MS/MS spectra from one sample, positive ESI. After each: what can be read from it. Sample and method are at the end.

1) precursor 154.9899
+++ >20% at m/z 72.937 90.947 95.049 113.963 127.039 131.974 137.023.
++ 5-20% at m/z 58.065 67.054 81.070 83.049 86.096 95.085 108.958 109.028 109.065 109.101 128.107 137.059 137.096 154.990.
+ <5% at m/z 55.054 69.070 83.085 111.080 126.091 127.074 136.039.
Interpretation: Likely iron adduct ion: FeC4H7N2O+. Confidence 0.93. It comes off at 3.1 min.

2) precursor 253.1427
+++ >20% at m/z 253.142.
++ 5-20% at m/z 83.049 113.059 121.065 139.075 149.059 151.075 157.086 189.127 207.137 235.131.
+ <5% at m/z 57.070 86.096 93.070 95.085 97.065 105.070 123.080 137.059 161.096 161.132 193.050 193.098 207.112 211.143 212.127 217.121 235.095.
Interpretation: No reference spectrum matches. No confident formula. Mass differences fit H2O to 235.131, 2 H2O to 217.121, CH2O2 to 207.137, CH2O2 + H2O to 189.127. Fragments with one fitting formula: 161.132 C12H17+, 157.086 C8H13O3+, 139.075 C8H11O2+, 137.059 C8H9O2+, 123.080 C8H11O+, 121.065 C8H9O+, 113.059 C6H9O2+, 105.070 C8H9+, 97.065 C6H9O+, 95.085 C7H11+, 93.070 C7H9+, 86.096 C5H12N+, 83.049 C5H7O+, 57.070 C4H9+. It comes off at 3.1 min.

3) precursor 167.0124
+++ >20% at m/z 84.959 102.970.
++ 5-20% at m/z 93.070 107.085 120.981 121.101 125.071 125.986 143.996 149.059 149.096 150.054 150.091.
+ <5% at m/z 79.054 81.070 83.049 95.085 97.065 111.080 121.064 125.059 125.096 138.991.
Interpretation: Reads as inorganic or metal-containing ion. Confidence 0.80. It comes off at 3.1 min.

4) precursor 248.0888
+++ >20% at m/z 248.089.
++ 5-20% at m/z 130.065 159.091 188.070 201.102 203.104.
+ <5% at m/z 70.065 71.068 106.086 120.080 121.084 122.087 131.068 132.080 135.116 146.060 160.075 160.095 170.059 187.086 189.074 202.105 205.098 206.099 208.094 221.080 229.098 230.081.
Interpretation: Best ion formula, uncertain: C11H15NNaO4+. This scan alone may not settle the call. It comes off at 3.1 min.

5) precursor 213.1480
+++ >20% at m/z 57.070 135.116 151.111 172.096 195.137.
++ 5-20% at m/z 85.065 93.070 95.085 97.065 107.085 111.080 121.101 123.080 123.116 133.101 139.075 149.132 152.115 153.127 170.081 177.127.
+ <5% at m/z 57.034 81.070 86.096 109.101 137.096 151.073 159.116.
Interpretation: Likely formula C12H20O3 ([M+H]+, ion C12H21O3+). Confidence 0.88. It comes off at 3.1 min.
Fragment ions: 57.070 C4H9+ loss of C8H12O3; 85.065 C5H9O+ loss of C7H12O2; 93.070 C7H9+ loss of C5H12O3; 95.085 C7H11+ loss of C5H10O3; 97.065 C6H9O+ loss of C6H12O2; 107.085 C8H11+ loss of C4H10O3; 111.080 C7H11O+ loss of C5H10O2; 121.101 C9H13+ loss of C3H8O3; 123.080 C8H11O+ loss of C4H10O2; 123.116 C9H15+ loss of C3H6O3; 133.101 C10H13+ loss of C2H8O3; 135.116 C10H15+ loss of C2H6O3; 137.096 C9H13O+ loss of C3H8O2; 139.075 C8H11O2+ loss of C4H10O; 149.132 C11H17+ loss of CH2O2 + H2O; 151.111 C10H15O+ loss of C2H6O2; 153.127 C10H17O+ loss of C2H4O2; 177.127 C12H17O+ loss of 2 H2O; 195.137 C12H19O2+ loss of H2O

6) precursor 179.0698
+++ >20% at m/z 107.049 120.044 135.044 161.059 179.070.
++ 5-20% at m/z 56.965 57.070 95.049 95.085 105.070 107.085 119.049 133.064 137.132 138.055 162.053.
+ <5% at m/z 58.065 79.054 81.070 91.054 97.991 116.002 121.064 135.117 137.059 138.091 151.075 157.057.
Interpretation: Composition C10H11O3+; not identified further. Possibly formed in the source. Confidence 1.00. It comes off at 3.1 min.
Fragment ions: 79.054 C6H7+ loss of C4H4O3; 91.054 C7H7+ loss of C3H4O3; 95.049 C6H7O+ loss of C4H4O2; 95.085 C7H11+ loss of C3O3; 105.070 C8H9+ loss of C2H2O3; 107.049 C7H7O+ loss of C3H4O2; 107.085 C8H11+ loss of C2O3; 119.049 C8H7O+ loss of C2H4O2; 133.064 C9H9O+ loss of CH2O2; 135.044 C8H7O2+ loss of C2H4O; 137.059 C8H9O2+ loss of C2H2O; 151.075 C9H11O2+ loss of CO; 161.059 C10H9O2+ loss of H2O; 179.070 C10H11O3+ (precursor)

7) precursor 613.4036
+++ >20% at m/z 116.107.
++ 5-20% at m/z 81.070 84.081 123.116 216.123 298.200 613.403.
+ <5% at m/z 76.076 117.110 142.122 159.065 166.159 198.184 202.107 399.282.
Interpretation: Best ion formula, uncertain: C32H57N2O9+. Confidence 0.78. It comes off at 3.2 min.
Fragment ions: 81.070 C6H9+; 84.081 C5H10N+; 116.107 C6H14NO+; 123.116 C9H15+; 142.122 C8H16NO+; 216.123 C10H18NO4+; 298.200 C16H28NO4+; 613.403 C32H57N2O9+ (precursor)

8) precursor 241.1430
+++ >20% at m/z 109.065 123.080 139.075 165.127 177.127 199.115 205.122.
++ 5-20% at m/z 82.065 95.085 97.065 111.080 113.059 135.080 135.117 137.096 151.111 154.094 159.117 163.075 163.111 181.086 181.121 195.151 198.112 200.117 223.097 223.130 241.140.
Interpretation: Likely formula C13H20O4 ([M+H]+, ion C13H21O4+). Confidence 0.88. It comes off at 3.2 min.
Fragment ions: 95.085 C7H11+ loss of C6H10O4; 97.065 C6H9O+ loss of C7H12O3; 109.065 C7H9O+ loss of C6H12O3; 111.080 C7H11O+ loss of C6H10O3; 113.059 C6H9O2+ loss of C7H12O2; 123.080 C8H11O+ loss of C5H10O3; 135.080 C9H11O+ loss of C4H10O3; 135.117 C10H15+ loss of C3H6O4; 137.096 C9H13O+ loss of C4H8O3; 139.075 C8H11O2+ loss of C5H10O2; 151.111 C10H15O+ loss of C3H6O3; 159.117 C12H15+ loss of CH6O4; 163.075 C10H11O2+ loss of C3H10O2; 163.111 C11H15O+ loss of C2H6O3; 165.127 C11H17O+ loss of C2H4O3; 177.127 C12H17O+ loss of CH2O2 + H2O; 181.086 C10H13O3+ loss of C3H8O; 181.121 C11H17O2+ loss of C2H4O2; 205.122 C13H17O2+ loss of 2 H2O

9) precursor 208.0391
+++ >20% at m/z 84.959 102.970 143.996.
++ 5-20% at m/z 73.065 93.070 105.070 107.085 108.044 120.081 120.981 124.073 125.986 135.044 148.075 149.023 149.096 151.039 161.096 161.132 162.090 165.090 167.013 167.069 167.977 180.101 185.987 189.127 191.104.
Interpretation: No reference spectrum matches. No confident formula. Fragments with one fitting formula: 73.065 C4H9O+. It comes off at 3.2 min.

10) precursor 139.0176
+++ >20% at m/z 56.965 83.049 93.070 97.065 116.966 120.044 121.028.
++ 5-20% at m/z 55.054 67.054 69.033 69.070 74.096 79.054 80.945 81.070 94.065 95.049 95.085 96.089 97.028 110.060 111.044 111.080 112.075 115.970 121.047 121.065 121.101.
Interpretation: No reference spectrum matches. No confident formula. Fragments with one fitting formula: 55.054 C4H7+. It comes off at 3.2 min.

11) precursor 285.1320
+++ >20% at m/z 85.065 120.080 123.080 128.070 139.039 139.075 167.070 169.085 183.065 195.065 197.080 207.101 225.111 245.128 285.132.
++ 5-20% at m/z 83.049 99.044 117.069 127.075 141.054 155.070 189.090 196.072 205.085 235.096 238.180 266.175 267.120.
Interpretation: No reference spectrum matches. No confident formula. Mass differences fit C2H4O2 to 225.111, C6H10O4 to 139.075, C6H10O5 to 123.080. Fragments with one fitting formula: 155.070 C8H11O3+, 141.054 C7H9O3+, 139.039 C7H7O3+, 128.070 C6H10NO2+, 127.075 C7H11O2+, 123.080 C8H11O+, 120.080 C8H10N+, 117.069 C9H9+, 99.044 C5H7O2+, 85.065 C5H9O+, 83.049 C5H7O+. It comes off at 3.2 min.

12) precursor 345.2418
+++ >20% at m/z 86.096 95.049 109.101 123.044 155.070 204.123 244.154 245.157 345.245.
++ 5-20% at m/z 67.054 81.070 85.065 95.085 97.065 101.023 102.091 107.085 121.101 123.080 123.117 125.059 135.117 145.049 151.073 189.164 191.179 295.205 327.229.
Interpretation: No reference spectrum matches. No confident formula. Fragments with one fitting formula: 155.070 C8H11O3+, 145.049 C6H9O4+, 135.117 C10H15+, 125.059 C7H9O2+, 123.117 C9H15+, 123.080 C8H11O+, 123.044 C7H7O2+, 121.101 C9H13+, 109.101 C8H13+, 107.085 C8H11+, 102.091 C5H12NO+, 101.023 C4H5O3+, 97.065 C6H9O+, 95.085 C7H11+, 95.049 C6H7O+, 86.096 C5H12N+, 85.065 C5H9O+, 81.070 C6H9+, 67.054 C5H7+. It comes off at 3.2 min.

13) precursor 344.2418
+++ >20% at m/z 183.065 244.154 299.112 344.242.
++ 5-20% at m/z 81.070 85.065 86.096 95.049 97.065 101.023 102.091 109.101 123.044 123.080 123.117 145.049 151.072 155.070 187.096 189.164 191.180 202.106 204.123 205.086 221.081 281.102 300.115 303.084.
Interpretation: Likely formula C18H33NO5 ([M+H]+, ion C18H34NO5+). This scan alone may not settle the call. Confidence 0.85. It comes off at 3.2 min.
Fragment ions: 81.070 C6H9+; 85.065 C5H9O+; 86.096 C5H12N+; 95.049 C6H7O+; 97.065 C6H9O+; 101.023 C4H5O3+; 102.091 C5H12NO+; 109.101 C8H13+; 123.044 C7H7O2+; 123.080 C8H11O+; 123.117 C9H15+; 145.049 C6H9O4+ loss of C12H25NO; 155.070 C8H11O3+ loss of C10H23NO2; 183.065 C9H11O4+ loss of C9H23NO; 187.096 C9H15O4+ loss of C9H19NO; 189.164 C14H21+ loss of C4H13NO5; 191.180 C14H23+ loss of C4H11NO5; 202.106 C9H16NO4+ loss of C9H18O; 204.123 C9H18NO4+ loss of C9H16O; 244.154 C12H22NO4+ loss of C6H12O; 344.242 C18H34NO5+ (precursor)

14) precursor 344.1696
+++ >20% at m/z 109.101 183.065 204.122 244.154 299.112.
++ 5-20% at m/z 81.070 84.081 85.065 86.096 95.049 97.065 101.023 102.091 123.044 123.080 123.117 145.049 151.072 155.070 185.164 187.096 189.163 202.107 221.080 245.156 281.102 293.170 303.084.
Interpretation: Best ion formula, uncertain: C16H26NO7+. This ion alone may not settle the call. Confidence 0.78. It comes off at 3.2 min.
Fragment ions: 81.070 C6H9+; 84.081 C5H10N+; 85.065 C5H9O+; 86.096 C5H12N+; 95.049 C6H7O+; 97.065 C6H9O+; 101.023 C4H5O3+; 102.091 C5H12NO+; 109.101 C8H13+; 123.044 C7H7O2+; 123.080 C8H11O+; 123.117 C9H15+; 145.049 C6H9O4+ loss of C10H17NO3; 155.070 C8H11O3+ loss of C8H15NO4; 183.065 C9H11O4+ loss of C7H15NO3; 187.096 C9H15O4+ loss of C7H11NO3; 189.163 C14H21+ loss of C2H5NO7; 202.107 C9H16NO4+ loss of C7H10O3; 204.122 C9H18NO4+ loss of C7H8O3; 244.154 C12H22NO4+ loss of C4H4O3; 281.102 C14H17O6+ loss of C2H9NO; 299.112 C14H19O7+ loss of C2H7N

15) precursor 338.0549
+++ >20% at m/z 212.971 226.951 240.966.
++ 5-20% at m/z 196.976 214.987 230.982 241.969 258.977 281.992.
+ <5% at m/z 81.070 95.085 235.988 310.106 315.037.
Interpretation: Reads as inorganic or metal-containing ion. Confidence 0.80. It comes off at 3.2 min.

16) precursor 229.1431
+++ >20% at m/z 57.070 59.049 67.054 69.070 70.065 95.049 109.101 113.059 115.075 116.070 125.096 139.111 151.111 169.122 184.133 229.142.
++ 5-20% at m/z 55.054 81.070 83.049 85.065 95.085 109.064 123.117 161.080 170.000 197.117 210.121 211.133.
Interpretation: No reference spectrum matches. No confident formula. Mass differences fit H2O to 211.133, CH4O to 197.117, C2H4O2 to 169.122, C5H8 to 161.080. Fragments with one fitting formula: 169.122 C10H17O2+, 161.080 C7H13O4+, 151.111 C10H15O+, 139.111 C9H15O+, 125.096 C8H13O+, 123.117 C9H15+, 115.075 C6H11O2+, 113.059 C6H9O2+, 109.101 C8H13+, 109.064 C7H9O+, 95.085 C7H11+, 95.049 C6H7O+, 85.065 C5H9O+, 83.049 C5H7O+, 81.070 C6H9+, 70.065 C4H8N+, 69.070 C5H9+, 67.054 C5H7+, 59.049 C3H7O+, 57.070 C4H9+, 55.054 C4H7+. It comes off at 3.2 min.

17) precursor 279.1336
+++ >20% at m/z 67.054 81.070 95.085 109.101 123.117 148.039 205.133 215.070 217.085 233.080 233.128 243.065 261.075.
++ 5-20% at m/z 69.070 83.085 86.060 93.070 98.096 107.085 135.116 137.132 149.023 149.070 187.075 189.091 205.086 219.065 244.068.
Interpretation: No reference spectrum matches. No confident formula. Mass differences fit CH2O2 to 233.128, C2H2O3 to 205.133. Fragments with one fitting formula: 137.132 C10H17+, 135.116 C10H15+, 123.117 C9H15+, 109.101 C8H13+, 107.085 C8H11+, 98.096 C6H12N+, 95.085 C7H11+, 93.070 C7H9+, 86.060 C4H8NO+, 83.085 C6H11+, 81.070 C6H9+, 69.070 C5H9+, 67.054 C5H7+. It comes off at 3.3 min.

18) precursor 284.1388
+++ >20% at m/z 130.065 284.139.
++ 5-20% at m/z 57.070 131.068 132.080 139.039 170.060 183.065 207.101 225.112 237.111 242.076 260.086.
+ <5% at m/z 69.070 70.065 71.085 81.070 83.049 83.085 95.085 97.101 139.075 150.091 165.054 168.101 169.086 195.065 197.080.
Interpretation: Likely formula C16H17N3O2 ([M+H]+, ion C16H18N3O2+). This scan alone may not settle the call. Confidence 0.73. It comes off at 3.3 min.
Fragment ions: 57.070 C4H9+; 81.070 C6H9+; 95.085 C7H11+ loss of C9H7N3O2; 130.065 C9H8N+ loss of C7H10N2O2; 132.080 C9H10N+ loss of C7H8N2O2; 150.091 C9H12NO+ loss of C7H6N2O; 170.060 C11H8NO+ loss of C5H10N2O; 284.139 C16H18N3O2+ (precursor)
Ranked candidates for C16H17N3O2 [M+H]+: 15% cyclo(L-Trp-L-Pro), O=C1NC(Cc2c[nH]c3ccccc23)C(=O)N2CCCC12; 85% something else

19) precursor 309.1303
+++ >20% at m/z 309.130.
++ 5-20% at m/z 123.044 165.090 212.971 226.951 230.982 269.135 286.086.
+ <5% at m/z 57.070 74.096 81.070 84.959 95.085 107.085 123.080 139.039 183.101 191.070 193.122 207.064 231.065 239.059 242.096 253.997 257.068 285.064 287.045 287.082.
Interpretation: Best ion formula, uncertain: C14H22NaO6+. This scan alone may not settle the call. It comes off at 3.3 min.

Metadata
Organism: Alternaria
Instrument: Q Exactive
Preparation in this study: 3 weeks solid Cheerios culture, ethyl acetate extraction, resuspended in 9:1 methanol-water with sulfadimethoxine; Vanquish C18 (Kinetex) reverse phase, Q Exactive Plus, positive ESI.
Extract: ethyl acetate
Time: 3 weeks
Material: fungal culture extract
Method: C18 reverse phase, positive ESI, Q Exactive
Data set: Chemical and Genetic Fungal Diversity
Keywords: LCMS, ALTERNARIA
